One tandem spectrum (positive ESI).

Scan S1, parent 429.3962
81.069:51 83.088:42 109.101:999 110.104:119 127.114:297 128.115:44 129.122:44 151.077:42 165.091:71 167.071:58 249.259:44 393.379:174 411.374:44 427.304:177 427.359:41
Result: Best ion formula, uncertain: C26H53O4+. A better scan would help confirm this. tR 8.4 min.
Peaks:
  109.101 = C8H13+
  81.069 = C6H9+

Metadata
Organism or sample type: Homo sapiens
Acquired on: maXis
Study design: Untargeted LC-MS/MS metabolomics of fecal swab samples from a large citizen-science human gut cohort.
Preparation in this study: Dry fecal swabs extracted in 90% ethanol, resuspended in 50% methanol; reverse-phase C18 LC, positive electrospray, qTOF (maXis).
Run details: material: feces; extract: 90% ethanol, resuspended in 50% methanol
Project: AmericanGut3K dataset
